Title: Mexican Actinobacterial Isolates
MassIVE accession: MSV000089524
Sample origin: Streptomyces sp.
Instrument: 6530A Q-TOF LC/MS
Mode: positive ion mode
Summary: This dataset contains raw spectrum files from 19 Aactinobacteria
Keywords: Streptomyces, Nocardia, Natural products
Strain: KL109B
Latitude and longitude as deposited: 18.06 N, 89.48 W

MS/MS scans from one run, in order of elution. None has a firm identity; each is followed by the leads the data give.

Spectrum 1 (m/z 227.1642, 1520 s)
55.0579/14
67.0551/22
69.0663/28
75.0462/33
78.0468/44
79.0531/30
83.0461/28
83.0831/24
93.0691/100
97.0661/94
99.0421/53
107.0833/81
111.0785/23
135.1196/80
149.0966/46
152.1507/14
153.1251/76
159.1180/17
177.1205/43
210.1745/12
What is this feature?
[M+H]+ of C13H22O3; a weak lead is Methyl dihydrojasmonate, CCCCCC1C(=O)CCC1CC(=O)OC or something close to it. Some main peaks are unassigned, so the spectrum may be mixed.

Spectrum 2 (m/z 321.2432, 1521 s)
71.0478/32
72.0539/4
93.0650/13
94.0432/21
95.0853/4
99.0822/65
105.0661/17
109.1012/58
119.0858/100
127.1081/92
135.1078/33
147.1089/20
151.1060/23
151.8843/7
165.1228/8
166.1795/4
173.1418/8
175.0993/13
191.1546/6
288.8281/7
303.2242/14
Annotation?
Best ion formula, uncertain: C20H33O3+. (p = 0.68).
Peak assignments: 119.0858 C9H11+; 109.1012 C8H13+; 99.0822 C6H11O+; 95.0853 C7H11+; 71.0478 C4H7O+

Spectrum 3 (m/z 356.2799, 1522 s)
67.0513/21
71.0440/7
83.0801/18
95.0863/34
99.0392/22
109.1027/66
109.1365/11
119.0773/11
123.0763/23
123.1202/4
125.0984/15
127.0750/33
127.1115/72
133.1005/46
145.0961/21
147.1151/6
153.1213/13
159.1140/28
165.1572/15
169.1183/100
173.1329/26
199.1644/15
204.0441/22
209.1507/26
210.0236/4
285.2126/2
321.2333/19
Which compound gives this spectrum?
Best ion formula, uncertain: C20H38NO4+. Some main peaks are unassigned, so the spectrum may be mixed.

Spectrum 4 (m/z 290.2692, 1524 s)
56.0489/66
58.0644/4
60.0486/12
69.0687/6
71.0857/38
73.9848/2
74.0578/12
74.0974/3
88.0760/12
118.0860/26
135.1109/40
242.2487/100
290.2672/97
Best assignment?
Ion C16H36NO3+, likely [M+H]+ of C16H35NO3; structure open. Class: Organonitrogen compounds. (p = 0.71).
Chance of each structure for C16H35NO3 [M+H]+: N,N-bis(2-hydroxyethyl)dodecan-1-amine oxide, CCCCCCCCCCCC[N+]([O-])(CCO)CCO, p=0.35; none of these, p=0.65
Peak assignments: 290.2672 C16H36NO3+ precursor; 242.2487 C15H32NO+; 118.0860 C5H12NO2+; 88.0760 C4H10NO+; 71.0857 C5H11+; 69.0687 C5H9+; 58.0644 C3H8N+; 56.0489 C3H6N+

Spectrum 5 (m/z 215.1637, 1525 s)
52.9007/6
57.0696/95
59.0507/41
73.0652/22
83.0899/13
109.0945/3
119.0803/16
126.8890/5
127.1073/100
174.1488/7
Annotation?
The ion is C12H23O3+. This scan alone may not settle the call. (p = 0.94).
Peak assignments: 73.0652 C4H9O+; 59.0507 C3H7O+; 57.0696 C4H9+

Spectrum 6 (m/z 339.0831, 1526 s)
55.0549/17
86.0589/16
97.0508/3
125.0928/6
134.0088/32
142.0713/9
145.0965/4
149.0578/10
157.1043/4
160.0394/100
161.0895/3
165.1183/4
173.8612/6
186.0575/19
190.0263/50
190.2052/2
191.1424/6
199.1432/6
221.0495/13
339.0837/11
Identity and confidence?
[M+H]+ of C15H18N2O3S2; best candidate, uncertain: Pyochelin Methyl Ester, COC(=O)C1CSC(C2CSC(c3ccccc3O)=N2)N1C. (p = 0.57).
Chance of each structure for C15H18N2O3S2 [M+H]+: Pyochelin Methyl Ester, COC(=O)C1CSC(C2CSC(c3ccccc3O)=N2)N1C, p=0.57; Thiazostatin B, CN1C(C2CSC(c3ccccc3O)=N2)SCC1(C)C(=O)O, p=0.14; CCN1C(C(=O)O)CSC1C1CSC(c2ccccc2O)=N1, p=0.03; none of these, p=0.26
Peak assignments: 339.0837 C15H19N2O3S2+ precursor; 191.1424 C13H19O+; 186.0575 C8H12NO2S+; 160.0394 C9H6NO2+; 149.0578 C9H9O2+; 145.0965 C6H13N2O2+; 134.0088 C4H8NS2+; 86.0589 C4H8NO+; 55.0549 C4H7+

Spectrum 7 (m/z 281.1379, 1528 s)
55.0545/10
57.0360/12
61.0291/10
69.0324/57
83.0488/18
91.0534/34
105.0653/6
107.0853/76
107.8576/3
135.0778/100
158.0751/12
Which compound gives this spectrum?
The ion is C15H21O5+. (p = 0.99).
Peak assignments: 107.0853 C8H11+; 91.0534 C7H7+; 83.0488 C5H7O+; 69.0324 C4H5O+; 61.0291 C2H5O2+; 55.0545 C4H7+

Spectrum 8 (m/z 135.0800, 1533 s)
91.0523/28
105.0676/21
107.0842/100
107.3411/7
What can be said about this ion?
Ion C9H11O+, likely [M+H]+ of C9H10O; structure open. Class: Benzene and substituted derivatives. (p = 0.87).
Chance of each structure for C9H10O [M+H]+: 3,4-Dimethylbenzaldehyde, Cc1ccc(C=O)cc1C, p=0.15; 2,4-Dimethylbenzaldehyde, Cc1ccc(C=O)c(C)c1, p=0.07; 3,5-Dimethylbenzaldehyde, Cc1cc(C)cc(C=O)c1, p=0.04; none of these, p=0.74
Peak assignments: 107.0842 C8H11+; 91.0523 C7H7+

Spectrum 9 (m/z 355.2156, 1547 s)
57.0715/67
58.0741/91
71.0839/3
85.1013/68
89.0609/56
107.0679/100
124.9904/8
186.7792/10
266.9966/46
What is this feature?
Small ions: 89.0609 C4H9O2+, 85.1013 C6H13+, 57.0715 C4H9+.

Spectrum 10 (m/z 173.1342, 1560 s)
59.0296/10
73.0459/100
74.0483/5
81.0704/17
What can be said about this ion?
Reads as siloxane background ion. This scan alone may not settle the call. (p = 0.93)

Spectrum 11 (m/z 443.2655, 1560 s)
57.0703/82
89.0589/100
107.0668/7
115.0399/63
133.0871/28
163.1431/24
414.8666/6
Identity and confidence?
Small ions: 89.0589 C4H9O2+, 57.0703 C4H9+.

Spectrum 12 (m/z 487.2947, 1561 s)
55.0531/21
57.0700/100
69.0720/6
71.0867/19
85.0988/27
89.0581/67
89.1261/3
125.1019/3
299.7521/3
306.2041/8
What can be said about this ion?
[M+H]+ of C22H46O9S; a weak lead is C12-alkyl-5-ethoxy-sulfate, CCCCCCCCCCCCOCCOCCOCCOCCOCCOS(=O)(=O)O or something close to it. Class: Organic sulfuric acids and derivatives. This scan alone may not settle the call. (p = 0.63).
Chance of each structure for C22H46O9S [M+H]+: C12-alkyl-5-ethoxy-sulfate, CCCCCCCCCCCCOCCOCCOCCOCCOCCOS(=O)(=O)O, p=0.63; none of these, p=0.37
Peak assignments: 89.0581 C4H9O2+; 71.0867 C5H11+; 57.0700 C4H9+; 55.0531 C4H7+

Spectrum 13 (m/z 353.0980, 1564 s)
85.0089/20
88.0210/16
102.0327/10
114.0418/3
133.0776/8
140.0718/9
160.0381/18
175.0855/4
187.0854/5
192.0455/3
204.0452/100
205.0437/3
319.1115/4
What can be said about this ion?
Ion C16H21N2O3S2+, likely [M+H]+ of C16H20N2O3S2; structure open. This scan alone may not settle the call. (p = 0.75).
Chance of each structure for C16H20N2O3S2 [M+H]+: COC(=O)C1CSC(C2CSC(c3ccc(C)cc3O)=N2)N1C, p=0.33; Watasemycin B, CC1SC(c2ccccc2O)=NC1C1SCC(C)(C(=O)O)N1C, p=0.03; none of these, p=0.64
Peak assignments: 204.0452 C11H10NOS+; 187.0854 C11H11N2O+; 160.0381 C9H6NO2+; 140.0718 C7H10NO2+; 102.0327 C7H4N+; 88.0210 C3H6NS+; 85.0089 C4H5S+

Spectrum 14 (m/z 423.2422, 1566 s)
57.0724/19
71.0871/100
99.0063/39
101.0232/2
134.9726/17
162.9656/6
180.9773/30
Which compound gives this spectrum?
[M+H]+ of C20H38O7S; best candidate, uncertain: Docusate, CCCCC(CC)COC(=O)CC(C(=O)OCC(CC)CCCC)S(=O)(=O)O. Class: Fatty Acyls. (p = 0.55).
Chance of each structure for C20H38O7S [M+H]+: Docusate, CCCCC(CC)COC(=O)CC(C(=O)OCC(CC)CCCC)S(=O)(=O)O, p=0.55; 1,4-dioctoxy-1,4-dioxobutane-2-sulfonic acid, CCCCCCCCOC(=O)CC(C(=O)OCCCCCCCC)S(=O)(=O)O, p=0.06; 1,4-bis(2,2-dimethylhexoxy)-1,4-dioxobutane-2-sulfonic acid, CCCCC(C)(C)COC(=O)CC(C(=O)OCC(C)(C)CCCC)S(=O)(=O)O, p=0.04; 1,4-di(octan-2-yloxy)-1,4-dioxobutane-2-sulfonic acid, CCCCCCC(C)OC(=O)CC(C(=O)OC(C)CCCCCC)S(=O)(=O)O, p=0.04; CC(COC(=O)CC(C(=O)OCC(C)CC(C)(C)C)S(=O)(=O)O)CC(C)(C)C, p=0.04; none of these, p=0.27
Peak assignments: 134.9726 C3H3O4S+; 99.0063 C4H3O3+; 71.0871 C5H11+

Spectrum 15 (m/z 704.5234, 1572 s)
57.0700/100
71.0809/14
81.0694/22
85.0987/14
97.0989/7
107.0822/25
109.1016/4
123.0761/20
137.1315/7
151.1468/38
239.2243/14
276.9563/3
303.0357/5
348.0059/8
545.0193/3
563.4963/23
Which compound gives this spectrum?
Likely the lipid PE 33:1 (C38H74NO8P, [M+H]+). (p = 0.74).
Peak assignments: 151.1468 C11H19+; 137.1315 C10H17+; 81.0694 C6H9+; 57.0700 C4H9+

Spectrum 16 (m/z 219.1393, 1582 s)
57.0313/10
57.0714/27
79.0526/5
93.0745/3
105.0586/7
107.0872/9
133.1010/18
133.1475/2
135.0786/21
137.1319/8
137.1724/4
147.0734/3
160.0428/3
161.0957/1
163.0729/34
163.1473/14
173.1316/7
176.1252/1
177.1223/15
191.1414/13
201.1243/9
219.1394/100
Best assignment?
The ion is C14H19O2+. This scan alone may not settle the call. (p = 0.95).
Chance of each structure for C14H18O2 [M+H]+: 1-[4-methoxy-3-(3-methylbut-2-enyl)phenyl]ethanone, COc1ccc(C(C)=O)cc1CC=C(C)C, p=0.10; C=C(C)C1C(=O)c2c(C)coc2CC1(C)C, p=0.03; none of these, p=0.87
Peak assignments: 219.1394 C14H19O2+ precursor; 191.1414 C13H19O+; 173.1316 C13H17+; 163.1473 C12H19+; 137.1319 C10H17+; 135.0786 C9H11O+; 133.1010 C10H13+; 107.0872 C8H11+; 79.0526 C6H7+; 57.0714 C4H9+

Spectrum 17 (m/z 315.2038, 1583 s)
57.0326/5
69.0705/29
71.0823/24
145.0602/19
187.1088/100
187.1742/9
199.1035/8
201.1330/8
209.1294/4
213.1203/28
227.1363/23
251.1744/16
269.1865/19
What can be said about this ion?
Small ions: 69.0705 C5H9+, 57.0326 C3H5O+. Formula candidates: C14H27N4O4+, score 0.09.

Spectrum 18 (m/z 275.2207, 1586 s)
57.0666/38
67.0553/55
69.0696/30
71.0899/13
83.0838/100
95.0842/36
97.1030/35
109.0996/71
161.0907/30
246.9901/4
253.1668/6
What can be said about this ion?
Best ion formula, uncertain: C15H31O4+. (p = 0.77).
Chance of each structure for C15H30O4 [M+H]+: Turpetholic acid A, CCCC(O)CCCCCCCCC(O)CC(=O)O, p=0.10; 2,15-dihydroxy-pentadecylic acid, O=C(O)C(O)CCCCCCCCCCCCCO, p=0.05; none of these, p=0.85
Peak assignments: 109.0996 C8H13+; 95.0842 C7H11+; 83.0838 C6H11+; 69.0696 C5H9+; 67.0553 C5H7+

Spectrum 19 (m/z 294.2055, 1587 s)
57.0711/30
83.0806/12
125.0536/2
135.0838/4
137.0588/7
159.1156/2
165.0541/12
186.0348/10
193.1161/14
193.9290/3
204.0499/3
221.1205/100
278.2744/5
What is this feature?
The ion is C17H28NO3+. Some main peaks are unassigned, so the spectrum may be mixed.
